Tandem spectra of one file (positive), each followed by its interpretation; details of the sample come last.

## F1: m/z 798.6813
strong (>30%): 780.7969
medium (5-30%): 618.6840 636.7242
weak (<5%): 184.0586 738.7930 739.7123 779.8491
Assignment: Ion formula probably C47H92NO8+. A better scan would help confirm this. Much of the strong signal is not assigned to this ion. Retention time: 24.1 min.

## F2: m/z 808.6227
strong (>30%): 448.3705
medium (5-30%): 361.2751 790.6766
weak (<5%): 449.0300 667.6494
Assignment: The ion is C47H87NO7P+. Class: Glycerophospholipids. A better scan would help confirm this. Retention time: 24.1 min.
Peaks: 361.2751: C23H37O3+

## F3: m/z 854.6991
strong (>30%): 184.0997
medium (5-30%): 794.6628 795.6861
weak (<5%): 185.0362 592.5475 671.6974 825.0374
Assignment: Ion formula probably C50H97NO7P+. A better scan would help confirm this. Retention time: 24.2 min.

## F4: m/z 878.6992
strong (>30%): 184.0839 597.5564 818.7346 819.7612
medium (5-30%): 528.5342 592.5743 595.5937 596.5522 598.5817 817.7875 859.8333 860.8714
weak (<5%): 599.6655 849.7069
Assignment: Ion formula probably C52H97NO7P+. A better scan would help confirm this. Retention time: 24.2 min.

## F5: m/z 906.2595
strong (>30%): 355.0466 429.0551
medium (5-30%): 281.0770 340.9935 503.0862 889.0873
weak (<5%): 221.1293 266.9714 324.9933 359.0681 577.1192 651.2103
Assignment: Likely siloxane background ion. A better scan would help confirm this. Retention time: 24.2 min.

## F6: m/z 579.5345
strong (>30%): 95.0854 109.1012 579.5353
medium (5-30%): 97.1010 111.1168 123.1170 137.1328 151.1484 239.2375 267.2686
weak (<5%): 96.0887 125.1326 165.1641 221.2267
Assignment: Ion formula probably C37H71O4+. Retention time: 24.2 min.
Peaks: 95.0854: C7H11+ | 97.1010: C7H13+ | 109.1012: C8H13+ | 111.1168: C8H15+ | 123.1170: C9H15+ | 125.1326: C9H17+ | 137.1328: C10H17+ | 151.1484: C11H19+ | 165.1641: C12H21+ | 221.2267: C16H29+ | 239.2375: C16H31O+ | 267.2686: C18H35O+ | 579.5353: C37H71O4+ precursor

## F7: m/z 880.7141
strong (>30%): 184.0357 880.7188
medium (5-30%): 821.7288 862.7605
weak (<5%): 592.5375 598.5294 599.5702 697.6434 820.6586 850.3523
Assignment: Ion formula probably C52H99NO7P+. A better scan would help confirm this. Retention time: 24.3 min.

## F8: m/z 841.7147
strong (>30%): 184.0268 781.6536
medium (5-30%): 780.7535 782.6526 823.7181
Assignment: Ion formula probably C49H98N2O6P+. A better scan would help confirm this. Retention time: 24.4 min.

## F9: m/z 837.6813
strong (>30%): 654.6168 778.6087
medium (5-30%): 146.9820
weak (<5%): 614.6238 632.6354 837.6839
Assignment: Probably SM 42:1;O2, C47H95N2O6P, as [M+Na]+. Retention time: 24.4 min.
Peaks: 146.9820: C2H5NaO4P+ | 778.6087: C44H86NNaO6P+ (C3H9N lost) | 837.6839: C47H95N2NaO6P+ precursor

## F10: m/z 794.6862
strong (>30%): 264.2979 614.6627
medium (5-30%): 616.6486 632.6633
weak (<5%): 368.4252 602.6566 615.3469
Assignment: Ion formula probably C48H92NO7+. Retention time: 24.5 min.

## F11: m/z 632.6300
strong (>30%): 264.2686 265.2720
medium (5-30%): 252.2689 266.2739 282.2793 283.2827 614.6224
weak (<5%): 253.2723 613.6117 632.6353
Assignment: Probably Cer 42:1;O2, C42H83NO3, as [M+H-H2O]+. Retention time: 24.5 min.
Peaks: 252.2689: C17H34N+ | 264.2686: C18H34N+ | 282.2793: C18H36NO+ | 614.6224: C42H80NO+ (H2O lost) | 632.6353: C42H82NO2+ precursor

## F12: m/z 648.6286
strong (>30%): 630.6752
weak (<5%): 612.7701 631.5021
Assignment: Likely inorganic or metal-containing ion. Retention time: 24.5 min.

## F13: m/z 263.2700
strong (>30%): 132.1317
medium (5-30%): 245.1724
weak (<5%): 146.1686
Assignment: Ion formula probably C14H35N2O2+. A better scan would help confirm this. Retention time: 24.7 min.

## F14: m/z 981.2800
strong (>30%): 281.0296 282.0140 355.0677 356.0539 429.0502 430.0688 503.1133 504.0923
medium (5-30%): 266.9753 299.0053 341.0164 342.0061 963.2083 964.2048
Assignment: Likely formula C45H51NO22 ([M+Na]+, ion C45H51NNaO22+). What was isolated is the M+1 isotope of that ion. Retention time: 24.7 min.

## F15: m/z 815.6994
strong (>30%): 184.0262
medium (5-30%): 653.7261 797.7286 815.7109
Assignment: Ion formula probably C47H96N2O6P+. Retention time: 24.7 min.

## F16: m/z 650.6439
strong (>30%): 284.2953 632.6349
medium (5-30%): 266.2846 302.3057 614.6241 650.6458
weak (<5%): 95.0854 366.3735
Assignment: Tentatively the lipid Cer 42:1;O2 (C42H83NO3, [M+H]+). Retention time: 24.8 min.
Peaks: 266.2846: C18H36N+ | 284.2953: C18H38NO+ | 302.3057: C18H40NO2+ | 614.6241: C42H80NO+ (2 H2O lost) | 632.6349: C42H82NO2+ (H2O lost) | 650.6458: C42H84NO3+ precursor

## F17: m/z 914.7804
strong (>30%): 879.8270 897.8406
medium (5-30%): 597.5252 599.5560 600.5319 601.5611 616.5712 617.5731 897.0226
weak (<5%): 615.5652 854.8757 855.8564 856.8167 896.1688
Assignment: Ion formula probably C57H104NO7+. Another ion of the same compound would help confirm this. Retention time: 24.8 min.

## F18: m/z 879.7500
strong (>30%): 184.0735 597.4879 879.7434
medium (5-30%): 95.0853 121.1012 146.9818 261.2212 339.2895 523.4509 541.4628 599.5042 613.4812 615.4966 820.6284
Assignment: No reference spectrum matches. Formula: undetermined. Fragments with one fitting formula: 121.1012 C9H13+, 95.0853 C7H11+. Retention time: 24.8 min.

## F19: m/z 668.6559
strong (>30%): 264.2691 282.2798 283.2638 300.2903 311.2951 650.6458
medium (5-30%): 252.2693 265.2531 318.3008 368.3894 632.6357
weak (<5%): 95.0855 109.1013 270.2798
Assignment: Probably Cer 42:0;O3, C42H85NO4, as [M+H]+. Retention time: 24.9 min.
Peaks: 95.0855: C7H11+ | 252.2693: C17H34N+ | 264.2691: C18H34N+ | 265.2531: C18H33O+ | 282.2798: C18H36NO+ | 283.2638: C18H35O2+ | 300.2903: C18H38NO2+ | 311.2951: C20H39O2+ | 318.3008: C18H40NO3+ | 368.3894: C24H50NO+ | 632.6357: C42H82NO2+ (2 H2O lost) | 650.6458: C42H84NO3+ (H2O lost)

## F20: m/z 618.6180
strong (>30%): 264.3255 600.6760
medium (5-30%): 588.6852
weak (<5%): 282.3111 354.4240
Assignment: The ion is C41H80NO2+. A better scan would help confirm this. Much of the strong signal is not assigned to this ion. Retention time: 25.0 min.

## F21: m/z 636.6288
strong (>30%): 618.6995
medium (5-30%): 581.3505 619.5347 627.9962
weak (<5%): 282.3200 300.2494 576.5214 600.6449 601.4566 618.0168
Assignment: Ion formula probably C41H82NO3+. A better scan would help confirm this. Much of the strong signal is not assigned to this ion. Retention time: 25.0 min.

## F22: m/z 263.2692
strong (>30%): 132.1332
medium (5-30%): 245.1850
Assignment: Ion formula probably C14H35N2O2+. A better scan would help confirm this. Much of the strong signal is not assigned to this ion. Retention time: 25.0 min.

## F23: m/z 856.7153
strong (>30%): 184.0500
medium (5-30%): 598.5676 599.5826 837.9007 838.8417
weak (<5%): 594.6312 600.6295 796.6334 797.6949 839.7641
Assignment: Probably PC O-42:2, C50H98NO7P, as [M+H]+. A better scan would help confirm this. Retention time: 25.0 min.

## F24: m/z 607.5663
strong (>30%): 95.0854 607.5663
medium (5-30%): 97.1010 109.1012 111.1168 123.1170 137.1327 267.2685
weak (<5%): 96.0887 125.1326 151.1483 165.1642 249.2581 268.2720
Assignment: The ion is C39H75O4+. Class: Glycerolipids. Retention time: 25.1 min.
Peaks: 95.0854: C7H11+ | 97.1010: C7H13+ | 109.1012: C8H13+ | 111.1168: C8H15+ | 123.1170: C9H15+ | 125.1326: C9H17+ | 137.1327: C10H17+ | 151.1483: C11H19+ | 165.1642: C12H21+ | 249.2581: C18H33+ | 267.2685: C18H35O+ | 607.5663: C39H75O4+ precursor

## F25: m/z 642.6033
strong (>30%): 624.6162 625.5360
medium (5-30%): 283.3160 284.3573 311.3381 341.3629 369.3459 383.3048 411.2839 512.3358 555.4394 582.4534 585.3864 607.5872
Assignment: Ion formula probably C39H80NO5+. Retention time: 25.1 min.

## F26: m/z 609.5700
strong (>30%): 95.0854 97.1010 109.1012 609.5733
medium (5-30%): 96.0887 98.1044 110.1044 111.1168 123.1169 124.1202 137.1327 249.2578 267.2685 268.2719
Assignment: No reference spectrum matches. Tentative formulas, best first: C41H73N2O+, score 0.14. Fragments with one fitting formula: 137.1327 C10H17+, 123.1169 C9H15+, 111.1168 C8H15+, 109.1012 C8H13+, 97.1010 C7H13+, 95.0854 C7H11+. Retention time: 25.1 min.

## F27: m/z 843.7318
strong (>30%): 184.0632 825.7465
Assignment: Ion formula probably C49H100N2O6P+. A better scan would help confirm this. Retention time: 25.1 min.

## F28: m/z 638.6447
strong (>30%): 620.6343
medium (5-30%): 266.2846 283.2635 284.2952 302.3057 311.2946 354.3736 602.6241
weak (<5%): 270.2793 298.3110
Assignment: Probably Cer 41:0;O2, C41H83NO3, as [M+H]+. Retention time: 25.3 min.
Peaks: 266.2846: C18H36N+ | 270.2793: C17H36NO+ | 283.2635: C18H35O2+ | 284.2952: C18H38NO+ | 302.3057: C18H40NO2+ | 311.2946: C20H39O2+ | 354.3736: C23H48NO+ | 602.6241: C41H80NO+ (2 H2O lost) | 620.6343: C41H82NO2+ (H2O lost)

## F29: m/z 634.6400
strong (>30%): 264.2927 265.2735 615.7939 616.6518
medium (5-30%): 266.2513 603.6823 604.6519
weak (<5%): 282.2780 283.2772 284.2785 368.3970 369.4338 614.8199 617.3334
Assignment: Ion formula probably C42H82NO2+. What was isolated is the M+2 isotope of that ion. Retention time: 25.4 min.

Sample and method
Organism: Homo sapiens
MS platform: LTQ Velos ETD
Study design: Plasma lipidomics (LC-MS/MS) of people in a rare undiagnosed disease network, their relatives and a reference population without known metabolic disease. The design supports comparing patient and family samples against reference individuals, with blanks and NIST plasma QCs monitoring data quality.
Method: LC-MS/MS lipidomics positive mode
Material: blood plasma
Clinical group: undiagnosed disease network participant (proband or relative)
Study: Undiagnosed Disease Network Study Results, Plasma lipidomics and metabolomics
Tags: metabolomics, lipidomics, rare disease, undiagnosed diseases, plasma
